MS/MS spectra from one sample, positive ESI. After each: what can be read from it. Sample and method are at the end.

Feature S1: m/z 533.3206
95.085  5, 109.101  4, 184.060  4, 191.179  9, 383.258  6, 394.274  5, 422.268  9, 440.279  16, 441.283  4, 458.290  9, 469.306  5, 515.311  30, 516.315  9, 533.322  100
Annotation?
Likely formula C29H44N2O7 ([M+H]+, ion C29H45N2O7+). Confidence 0.76. Observed at 7.3 min.
Peak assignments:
- 95.085 C7H11+
- 109.101 C8H13+
- 184.060 C8H10NO4+
- 383.258 C25H35O3+
- 394.274 C26H36NO2+
- 422.268 C27H36NO3+
- 440.279 C27H38NO4+ (C2H7NO3 lost)
- 458.290 C27H40NO5+ (C2H5NO2 lost)
- 469.306 C28H41N2O4+ (CH2O2 + H2O lost)
- 515.311 C29H43N2O6+ (H2O lost)
- 533.322 C29H45N2O7+ (precursor)

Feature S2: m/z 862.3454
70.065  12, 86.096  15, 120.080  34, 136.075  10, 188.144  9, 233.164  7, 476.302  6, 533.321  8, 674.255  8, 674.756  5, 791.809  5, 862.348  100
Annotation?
Small ions: 120.080 C8H10N+, 86.096 C5H12N+, 70.065 C4H8N+. Observed at 7.2 min.

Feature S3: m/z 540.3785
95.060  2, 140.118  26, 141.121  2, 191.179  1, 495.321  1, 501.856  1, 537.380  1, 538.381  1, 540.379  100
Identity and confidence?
Formula candidates: C32H50N3O4+ 0.10. Observed at 7.2 min.

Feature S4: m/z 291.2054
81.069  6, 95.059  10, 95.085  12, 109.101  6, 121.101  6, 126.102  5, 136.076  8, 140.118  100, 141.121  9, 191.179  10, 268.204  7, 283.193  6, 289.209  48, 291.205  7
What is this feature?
Small ions: 109.101 C8H13+, 81.069 C6H9+. Observed at 6.8 min.

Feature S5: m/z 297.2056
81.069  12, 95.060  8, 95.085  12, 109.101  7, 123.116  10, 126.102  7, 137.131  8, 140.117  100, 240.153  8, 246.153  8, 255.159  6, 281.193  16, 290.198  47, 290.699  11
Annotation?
Small ions: 123.116 C9H15+, 109.101 C8H13+. Observed at 6.8 min.

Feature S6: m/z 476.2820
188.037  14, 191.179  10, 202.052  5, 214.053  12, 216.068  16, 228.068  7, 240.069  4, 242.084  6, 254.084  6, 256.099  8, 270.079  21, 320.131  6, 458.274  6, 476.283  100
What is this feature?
Formula candidates: C27H42NO4S+ 0.83. Under C27H42NO4S+: fragment formulas: 458.274 C27H40NO3S+, 320.131 C17H22NO3S+, 270.079 C12H16NO4S+, 256.099 C12H18NO3S+, 254.084 C12H16NO3S+, 242.084 C11H16NO3S+, 240.069 C11H14NO3S+, 228.068 C10H14NO3S+, 216.068 C9H14NO3S+, 214.053 C9H12NO3S+, 202.052 C8H12NO3S+, 188.037 C7H10NO3S+. Observed at 7.1 min.

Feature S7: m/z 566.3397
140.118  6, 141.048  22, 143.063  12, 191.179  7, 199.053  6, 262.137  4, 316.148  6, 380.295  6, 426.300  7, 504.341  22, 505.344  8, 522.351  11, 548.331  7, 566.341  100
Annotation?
Neutral losses: H2O to 548.331, CO2 to 522.351. Observed at 7.0 min.

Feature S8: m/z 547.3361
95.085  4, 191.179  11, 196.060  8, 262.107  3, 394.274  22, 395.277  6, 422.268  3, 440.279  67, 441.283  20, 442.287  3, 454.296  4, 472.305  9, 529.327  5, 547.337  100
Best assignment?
Likely formula C30H46N2O7 ([M+H]+, ion C30H47N2O7+). Confidence 0.84. Observed at 7.4 min.
Peak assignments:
- 95.085 C7H11+
- 196.060 C9H10NO4+
- 262.107 C14H16NO4+
- 394.274 C26H36NO2+
- 422.268 C27H36NO3+
- 440.279 C27H38NO4+
- 454.296 C28H40NO4+ (C2H7NO3 lost)
- 472.305 C28H42NO5+ (C2H5NO2 lost)
- 529.327 C30H45N2O6+ (H2O lost)
- 547.337 C30H47N2O7+ (precursor)

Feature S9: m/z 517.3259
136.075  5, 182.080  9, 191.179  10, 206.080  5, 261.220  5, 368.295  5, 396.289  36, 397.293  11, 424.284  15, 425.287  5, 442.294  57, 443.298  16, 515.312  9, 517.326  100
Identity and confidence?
Ion formula probably C29H45N2O6+. Another ion of the same compound would help confirm this. Confidence 0.87. Observed at 7.3 min.
Peak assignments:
- 136.075 C8H10NO+
- 182.080 C9H12NO3+
- 206.080 C11H12NO3+
- 261.220 C18H29O+
- 368.295 C25H38NO+
- 396.289 C26H38NO2+
- 424.284 C27H38NO3+ (C2H7NO3 lost)
- 442.294 C27H40NO4+ (C2H5NO2 lost)
- 517.326 C29H45N2O6+ (precursor)

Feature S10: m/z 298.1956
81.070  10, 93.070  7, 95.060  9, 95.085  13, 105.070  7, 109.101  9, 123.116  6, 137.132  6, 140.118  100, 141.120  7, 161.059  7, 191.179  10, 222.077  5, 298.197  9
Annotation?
Small ions: 137.132 C10H17+, 123.116 C9H15+, 109.101 C8H13+, 105.070 C8H9+, 95.085 C7H11+, 93.070 C7H9+, 81.070 C6H9+. Observed at 7.1 min.

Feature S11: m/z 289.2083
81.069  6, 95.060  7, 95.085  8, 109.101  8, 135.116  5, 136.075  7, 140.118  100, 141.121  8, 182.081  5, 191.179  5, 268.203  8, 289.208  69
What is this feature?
No annotation. Observed at 6.7 min.

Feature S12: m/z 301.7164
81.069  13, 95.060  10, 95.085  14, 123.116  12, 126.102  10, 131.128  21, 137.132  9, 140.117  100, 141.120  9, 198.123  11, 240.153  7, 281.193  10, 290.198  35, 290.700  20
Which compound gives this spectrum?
Small ions: 95.085 C7H11+, 95.060 C5H7N2+. Observed at 6.8 min.

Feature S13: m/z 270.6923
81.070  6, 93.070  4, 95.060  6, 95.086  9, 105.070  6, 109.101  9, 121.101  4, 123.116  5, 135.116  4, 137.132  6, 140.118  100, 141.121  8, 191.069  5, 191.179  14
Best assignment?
No confident match or formula. Observed at 6.7 min.

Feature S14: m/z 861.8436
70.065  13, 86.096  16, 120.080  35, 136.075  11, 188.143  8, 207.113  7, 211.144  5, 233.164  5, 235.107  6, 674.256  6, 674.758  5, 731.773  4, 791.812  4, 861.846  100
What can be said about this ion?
Small ions: 120.080 C8H10N+, 86.096 C5H12N+, 70.065 C4H8N+. Observed at 7.2 min.

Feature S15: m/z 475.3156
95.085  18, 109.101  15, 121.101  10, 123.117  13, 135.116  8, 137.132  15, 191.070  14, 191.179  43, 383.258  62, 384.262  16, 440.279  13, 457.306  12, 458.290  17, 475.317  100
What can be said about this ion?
Ion formula probably C27H43N2O5+. Confidence 0.75. Observed at 7.2 min.
Peak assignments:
- 95.085 C7H11+
- 109.101 C8H13+
- 121.101 C9H13+
- 123.117 C9H15+
- 135.116 C10H15+
- 137.132 C10H17+
- 191.070 C11H11O3+
- 383.258 C25H35O3+ (C2H8N2O2 lost)
- 440.279 C27H38NO4+ (H2O + NH3 lost)
- 457.306 C27H41N2O4+ (H2O lost)
- 458.290 C27H40NO5+ (NH3 lost)
- 475.317 C27H43N2O5+ (precursor)

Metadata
Species: Hyrtios (sponge)
Study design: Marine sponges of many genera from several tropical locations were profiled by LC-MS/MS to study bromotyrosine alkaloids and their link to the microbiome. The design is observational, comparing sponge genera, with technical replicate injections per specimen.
Material: frozen sponge tissue
Method: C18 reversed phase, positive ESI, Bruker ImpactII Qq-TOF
Setting: Solomon Islands
Extract: dichloromethane-methanol (1:1)
Study: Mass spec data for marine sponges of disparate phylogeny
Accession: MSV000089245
